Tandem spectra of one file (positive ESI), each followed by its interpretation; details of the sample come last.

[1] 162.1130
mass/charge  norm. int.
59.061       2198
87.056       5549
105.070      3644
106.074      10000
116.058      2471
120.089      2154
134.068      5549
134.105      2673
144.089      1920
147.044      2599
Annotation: Composition C7H16NO3+; not identified further. A better scan would help confirm this. Much of the strong signal is not assigned to this ion. Elutes at 3.5 min.

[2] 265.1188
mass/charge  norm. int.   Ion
93.070       7270         C7H9+
99.045       9698         C5H7O2+
107.086      6929         C8H11+
109.065      6110         C7H9O+
119.086      6131         C9H11+
123.081      6153         C8H11O+
145.065      8463         C10H9O+
173.060      9088         C11H9O2+ (loss of C2H8N2O2)
205.086      9159         C12H13O3+ (loss of CH4N2O)
247.133      10000
Annotation: Tentative composition C13H17N2O4+. (p = 0.60). Elutes at 3.5 min.

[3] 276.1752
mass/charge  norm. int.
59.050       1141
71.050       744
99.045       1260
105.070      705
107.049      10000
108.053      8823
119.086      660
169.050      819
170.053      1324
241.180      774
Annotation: Tentative composition C20H22N+. The call may need more than this one scan. Much of the strong signal is not assigned to this ion. Elutes at 3.5 min.

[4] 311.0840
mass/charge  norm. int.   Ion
69.034       3889         C4H5O+
81.070       4390         C6H9+
93.070       4053         C7H9+
95.086       4873         C7H11+
107.086      5283         C8H11+
123.081      3848         C8H11O+
125.060      9731         C7H9O2+
125.096      5503         C8H13O+
209.117      10000        C10H15N3O2+•
293.173      6475
Annotation: Tentatively Sulfadimethoxine, COc1cc(NS(=O)(=O)c2ccc(N)cc2)nc(OC)n1 or a related isomer (C12H14N4O4S, [M+H]+). A better scan would help confirm this. (p = 0.61). Elutes at 3.5 min.
Candidates for C12H14N4O4S [M+H]+, with the chance of each: Sulfadimethoxine, COc1cc(NS(=O)(=O)c2ccc(N)cc2)nc(OC)n1 (0.27); Sulfadoxine, COc1ncnc(NS(=O)(=O)c2ccc(N)cc2)c1OC (0.06); sulphamoprine, COc1cc(OC)nc(NS(=O)(=O)c2ccc(N)cc2)n1 (0.04); other (0.63)

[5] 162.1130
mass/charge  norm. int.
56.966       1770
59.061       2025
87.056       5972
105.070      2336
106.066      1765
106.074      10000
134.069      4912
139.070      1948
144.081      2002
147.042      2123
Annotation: Composition C7H16NO3+; not identified further. Much of the strong signal is not assigned to this ion. Elutes at 3.5 min.

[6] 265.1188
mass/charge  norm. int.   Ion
93.070       6776         C7H9+
99.045       8632         C5H7O2+
105.070      6538         C8H9+
107.086      5691         C8H11+
135.081      5601         C9H11O+
145.065      7139         C10H9O+
173.060      7180         C11H9O2+ (loss of C2H8N2O2)
205.086      8010         C12H13O3+ (loss of CH4N2O)
205.122      5594
247.132      10000
Annotation: Tentative composition C13H17N2O4+. (p = 0.60). Elutes at 3.6 min.

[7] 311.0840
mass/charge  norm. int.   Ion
81.070       4241         C6H9+
93.070       4136         C7H9+
95.086       4377         C7H11+
97.065       3799         C6H9O+
107.086      5659         C8H11+
123.081      3630         C8H11O+
125.060      8862         C7H9O2+
125.096      5581         C8H13O+
209.117      10000        C10H15N3O2+•
293.172      6348
Annotation: Tentatively Sulfadimethoxine, COc1cc(NS(=O)(=O)c2ccc(N)cc2)nc(OC)n1 or a related isomer (C12H14N4O4S, [M+H]+). A better scan would help confirm this. (p = 0.62). Elutes at 3.6 min.
Candidates for C12H14N4O4S [M+H]+, with the chance of each: Sulfadimethoxine, COc1cc(NS(=O)(=O)c2ccc(N)cc2)nc(OC)n1 (0.27); Sulfadoxine, COc1ncnc(NS(=O)(=O)c2ccc(N)cc2)c1OC (0.06); sulphamoprine, COc1cc(OC)nc(NS(=O)(=O)c2ccc(N)cc2)n1 (0.04); other (0.63)

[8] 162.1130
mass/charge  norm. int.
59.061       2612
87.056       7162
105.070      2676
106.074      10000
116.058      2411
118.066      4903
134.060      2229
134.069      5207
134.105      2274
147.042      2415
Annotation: Composition C7H16NO3+; not identified further. Much of the strong signal is not assigned to this ion. Elutes at 3.6 min.

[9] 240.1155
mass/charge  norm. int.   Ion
56.966       2146
83.050       1686         C5H7O+
95.050       2971         C6H7O+
105.034      10000        C7H5O+
106.037      3530
163.028      1749
163.075      2228
164.079      3191
222.121      2007
222.153      1875
Annotation: Tentative composition C13H19ClNO+. (p = 0.53). Elutes at 3.6 min.
Candidates for C13H18ClNO [M+H]+, with the chance of each: N-(6-chlorohexyl)benzamide, O=C(NCCCCCCCl)c1ccccc1 (0.16); other (0.84)

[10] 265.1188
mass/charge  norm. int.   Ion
93.070       8141         C7H9+
95.050       5704         C6H7O+
99.045       7657         C5H7O2+
107.086      4977         C8H11+
109.065      5471         C7H9O+
119.086      5753         C9H11+
145.065      5468         C10H9O+
173.060      6132         C11H9O2+ (loss of C2H8N2O2)
205.086      5618         C12H13O3+ (loss of CH4N2O)
247.133      10000
Annotation: Tentative composition C13H17N2O4+. (p = 0.60). Elutes at 3.6 min.

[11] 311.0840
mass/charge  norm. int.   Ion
69.034       4460         C4H5O+
81.071       5312         C6H9+
93.070       4923         C7H9+
95.086       4673         C7H11+
97.065       4655         C6H9O+
107.086      5534         C8H11+
125.060      9758         C7H9O2+
125.096      6474         C8H13O+
209.117      10000        C10H15N3O2+•
293.174      6079
Annotation: Tentatively Sulfadimethoxine, COc1cc(NS(=O)(=O)c2ccc(N)cc2)nc(OC)n1 or a related isomer (C12H14N4O4S, [M+H]+). A better scan would help confirm this. (p = 0.68). Elutes at 3.6 min.
Candidates for C12H14N4O4S [M+H]+, with the chance of each: Sulfadimethoxine, COc1cc(NS(=O)(=O)c2ccc(N)cc2)nc(OC)n1 (0.31); Sulfadoxine, COc1ncnc(NS(=O)(=O)c2ccc(N)cc2)c1OC (0.06); sulphamoprine, COc1cc(OC)nc(NS(=O)(=O)c2ccc(N)cc2)n1 (0.05); other (0.58)

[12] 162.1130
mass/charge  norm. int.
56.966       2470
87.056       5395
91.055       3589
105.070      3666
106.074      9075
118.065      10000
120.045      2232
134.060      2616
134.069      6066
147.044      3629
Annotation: Composition C7H16NO3+; not identified further. Much of the strong signal is not assigned to this ion. Elutes at 3.6 min.

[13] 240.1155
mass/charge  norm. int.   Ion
56.966       2155
95.050       1674         C6H7O+
105.034      10000        C7H5O+
106.037      3381
140.047      1823
163.028      2319
163.076      3064
164.079      2922
197.012      1710
222.122      1887
Annotation: Tentative composition C13H19ClNO+. Likely class: Benzene and substituted derivatives. (p = 0.54). Elutes at 3.6 min.
Candidates for C13H18ClNO [M+H]+, with the chance of each: N-(6-chlorohexyl)benzamide, O=C(NCCCCCCCl)c1ccccc1 (0.18); other (0.82)

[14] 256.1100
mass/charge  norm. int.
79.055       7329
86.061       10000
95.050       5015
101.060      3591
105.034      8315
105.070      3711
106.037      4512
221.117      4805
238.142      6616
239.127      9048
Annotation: Small ions: 105.070 C8H9+, 95.050 C6H7O+, 86.061 C4H8NO+, 79.055 C6H7+. Elutes at 3.6 min.

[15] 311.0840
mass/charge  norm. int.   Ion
81.071       5141         C6H9+
93.070       5793         C7H9+
95.086       5711         C7H11+
99.044       4836         C5H7O2+
107.050      6251         C7H7O+
107.086      5570         C8H11+
125.060      9509         C7H9O2+
125.096      6166         C8H13O+
209.117      10000        C10H15N3O2+•
293.175      6285
Annotation: Tentatively Sulfadimethoxine, COc1cc(NS(=O)(=O)c2ccc(N)cc2)nc(OC)n1 or a related isomer (C12H14N4O4S, [M+H]+). A better scan would help confirm this. (p = 0.63). Elutes at 3.6 min.
Candidates for C12H14N4O4S [M+H]+, with the chance of each: Sulfadimethoxine, COc1cc(NS(=O)(=O)c2ccc(N)cc2)nc(OC)n1 (0.27); Sulfadoxine, COc1ncnc(NS(=O)(=O)c2ccc(N)cc2)c1OC (0.06); sulphamoprine, COc1cc(OC)nc(NS(=O)(=O)c2ccc(N)cc2)n1 (0.04); other (0.63)

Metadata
Source given for the study: chemicals
Acquired on: Q Exactive Plus
Time: 10080 min
Setting: Glass surface
Dose: 0.1 uM
Material: carnitine
Data set: Swabbing Project Massive Documents data
Repository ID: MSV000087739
